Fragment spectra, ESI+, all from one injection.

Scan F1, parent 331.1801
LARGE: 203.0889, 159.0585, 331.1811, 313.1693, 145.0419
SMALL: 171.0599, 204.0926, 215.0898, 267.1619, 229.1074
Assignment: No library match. Formula candidates: C14H27N4O3S+ (score 0.42, explains 50%). Mass differences fit H2O to 313.1693. Eluted at 4.0 min.

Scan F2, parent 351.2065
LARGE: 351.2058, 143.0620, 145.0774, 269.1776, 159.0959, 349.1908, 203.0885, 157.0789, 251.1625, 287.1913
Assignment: Ion formula probably C22H27N2O2+. A better scan would help confirm this. Much of the strong signal is not assigned to this ion. Eluted at 4.0 min.

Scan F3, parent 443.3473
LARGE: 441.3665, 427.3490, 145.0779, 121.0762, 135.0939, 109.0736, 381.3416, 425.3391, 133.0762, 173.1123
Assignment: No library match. No formula scored well. Small ions: 133.0762 C8H9N2+, 121.0762 C7H9N2+. Eluted at 6.5 min.

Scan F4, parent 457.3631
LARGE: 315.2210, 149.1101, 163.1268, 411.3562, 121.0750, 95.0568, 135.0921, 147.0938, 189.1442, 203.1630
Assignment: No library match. No formula scored well. Mass differences fit CH2O2 to 411.3562. Small ions: 135.0921 C8H11N2+. Eluted at 5.9 min.

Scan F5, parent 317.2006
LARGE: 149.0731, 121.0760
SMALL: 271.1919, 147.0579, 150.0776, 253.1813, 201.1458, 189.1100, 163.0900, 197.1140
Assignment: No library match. No formula scored well. Small ions: 121.0760 C7H9N2+. Eluted at 4.3 min.

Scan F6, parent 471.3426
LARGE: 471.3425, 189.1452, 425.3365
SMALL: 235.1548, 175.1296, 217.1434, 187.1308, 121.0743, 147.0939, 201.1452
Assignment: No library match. No formula scored well. Mass differences fit CH2O2 to 425.3365. Eluted at 5.1 min.

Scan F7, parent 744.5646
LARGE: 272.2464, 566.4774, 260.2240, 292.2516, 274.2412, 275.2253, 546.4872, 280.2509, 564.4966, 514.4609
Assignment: Ion formula probably C41H78NO10+. Eluted at 6.4 min.

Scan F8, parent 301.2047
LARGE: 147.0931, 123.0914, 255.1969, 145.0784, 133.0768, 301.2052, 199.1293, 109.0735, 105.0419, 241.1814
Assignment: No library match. No formula scored well. Small ions: 123.0914 C7H11N2+. Eluted at 5.0 min.

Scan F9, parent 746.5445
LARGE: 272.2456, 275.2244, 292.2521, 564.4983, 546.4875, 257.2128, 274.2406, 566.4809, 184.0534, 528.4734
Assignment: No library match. No formula scored well. Mass differences fit C6H12O6 to 566.4809. Eluted at 6.3 min.

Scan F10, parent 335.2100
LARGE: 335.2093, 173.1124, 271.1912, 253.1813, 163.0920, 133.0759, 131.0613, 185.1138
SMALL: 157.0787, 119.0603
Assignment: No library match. No formula scored well. Small ions: 133.0759 C8H9N2+, 119.0603 C7H7N2+. Eluted at 4.6 min.

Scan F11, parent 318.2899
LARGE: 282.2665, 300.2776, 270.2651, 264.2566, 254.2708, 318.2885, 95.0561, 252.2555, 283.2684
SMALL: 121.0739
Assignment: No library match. No formula scored well. Mass differences fit H2O to 300.2776, 3 H2O to 264.2566. Eluted at 4.7 min.

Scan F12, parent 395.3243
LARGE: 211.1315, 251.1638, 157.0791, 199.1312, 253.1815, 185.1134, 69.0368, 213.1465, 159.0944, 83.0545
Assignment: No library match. No formula scored well. Eluted at 5.9 min.

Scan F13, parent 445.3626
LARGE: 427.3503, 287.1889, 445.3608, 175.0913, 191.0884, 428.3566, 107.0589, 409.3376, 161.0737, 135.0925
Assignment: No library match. No formula scored well. Mass differences fit H2O to 427.3503. Eluted at 5.5 min.

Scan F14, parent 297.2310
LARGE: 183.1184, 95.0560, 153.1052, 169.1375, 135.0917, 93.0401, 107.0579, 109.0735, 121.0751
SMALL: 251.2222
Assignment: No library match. No formula scored well. Small ions: 135.0917 C8H11N2+. Eluted at 5.4 min.

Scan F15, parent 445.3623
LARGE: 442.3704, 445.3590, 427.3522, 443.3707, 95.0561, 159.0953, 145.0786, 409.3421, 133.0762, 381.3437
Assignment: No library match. No formula scored well. Small ions: 133.0762 C8H9N2+. Eluted at 6.5 min.

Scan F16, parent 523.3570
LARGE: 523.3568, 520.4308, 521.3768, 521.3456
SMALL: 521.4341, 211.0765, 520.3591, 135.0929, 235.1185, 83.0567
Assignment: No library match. No formula scored well. Eluted at 6.4 min.

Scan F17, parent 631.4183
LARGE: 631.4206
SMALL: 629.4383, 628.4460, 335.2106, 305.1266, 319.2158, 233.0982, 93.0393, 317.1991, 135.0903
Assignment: Ion formula probably C35H60NaO8+. A better scan would help confirm this. Eluted at 6.2 min.

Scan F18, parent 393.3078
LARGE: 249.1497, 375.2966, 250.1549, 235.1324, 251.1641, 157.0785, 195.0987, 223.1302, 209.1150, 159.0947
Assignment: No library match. No formula scored well. Mass differences fit H2O to 375.2966. Eluted at 6.5 min.

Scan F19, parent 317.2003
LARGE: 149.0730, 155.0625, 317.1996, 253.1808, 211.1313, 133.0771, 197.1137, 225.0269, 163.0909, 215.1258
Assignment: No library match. No formula scored well. Eluted at 4.8 min.

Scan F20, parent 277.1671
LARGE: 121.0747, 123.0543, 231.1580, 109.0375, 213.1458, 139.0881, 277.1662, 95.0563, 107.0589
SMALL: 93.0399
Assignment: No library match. No formula scored well. Eluted at 4.0 min.

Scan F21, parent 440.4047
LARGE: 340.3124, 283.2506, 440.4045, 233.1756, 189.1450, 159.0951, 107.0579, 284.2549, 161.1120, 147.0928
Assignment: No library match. No formula scored well. Eluted at 5.6 min.

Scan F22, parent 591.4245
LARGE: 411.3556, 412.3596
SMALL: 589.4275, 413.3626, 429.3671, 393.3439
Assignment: Ion formula probably C35H59O7+. A better scan would help confirm this. Much of the strong signal is not assigned to this ion. Eluted at 6.0 min.

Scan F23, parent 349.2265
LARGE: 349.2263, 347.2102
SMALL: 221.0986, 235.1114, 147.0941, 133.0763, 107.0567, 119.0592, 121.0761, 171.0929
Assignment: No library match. No formula scored well. Small ions: 133.0763 C8H9N2+, 121.0761 C7H9N2+. Eluted at 5.0 min.

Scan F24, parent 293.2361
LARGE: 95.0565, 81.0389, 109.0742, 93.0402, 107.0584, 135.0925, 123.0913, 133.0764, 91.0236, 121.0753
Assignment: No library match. No formula scored well. Eluted at 5.7 min.

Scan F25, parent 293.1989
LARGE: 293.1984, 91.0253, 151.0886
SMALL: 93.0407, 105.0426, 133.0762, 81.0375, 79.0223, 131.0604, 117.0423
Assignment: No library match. No formula scored well. Small ions: 133.0762 C8H9N2+, 131.0604 C8H7N2+. Eluted at 4.9 min.

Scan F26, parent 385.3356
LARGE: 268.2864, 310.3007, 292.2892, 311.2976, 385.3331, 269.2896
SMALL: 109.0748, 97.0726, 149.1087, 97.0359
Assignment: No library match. No formula scored well. Eluted at 5.4 min.

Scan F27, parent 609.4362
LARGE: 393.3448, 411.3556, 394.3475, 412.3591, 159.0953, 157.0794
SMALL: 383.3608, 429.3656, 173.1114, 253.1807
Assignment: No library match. No formula scored well. Eluted at 6.1 min.

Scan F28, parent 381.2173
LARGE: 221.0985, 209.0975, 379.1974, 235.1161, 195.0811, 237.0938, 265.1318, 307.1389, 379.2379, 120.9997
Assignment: Ion formula probably C23H29N2O3+. A better scan would help confirm this. Eluted at 4.7 min.

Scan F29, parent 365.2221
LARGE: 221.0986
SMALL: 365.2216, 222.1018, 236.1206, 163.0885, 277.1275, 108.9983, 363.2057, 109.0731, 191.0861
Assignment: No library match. Formula candidates: C15H33N4O4S+ (score 0.11, explains 32%). Eluted at 4.9 min.

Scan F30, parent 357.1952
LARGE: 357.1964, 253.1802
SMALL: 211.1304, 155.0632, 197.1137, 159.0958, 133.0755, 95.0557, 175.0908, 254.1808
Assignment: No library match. No formula scored well. Small ions: 133.0755 C8H9N2+. Eluted at 4.4 min.

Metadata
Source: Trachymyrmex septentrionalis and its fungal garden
Instrument: impact HD
Extract: dichloromethane:methanol 2:1
Chamber: bottom
Latitude and longitude as deposited: 34.70 N, 78.62 W
Material: fungus garden
Title: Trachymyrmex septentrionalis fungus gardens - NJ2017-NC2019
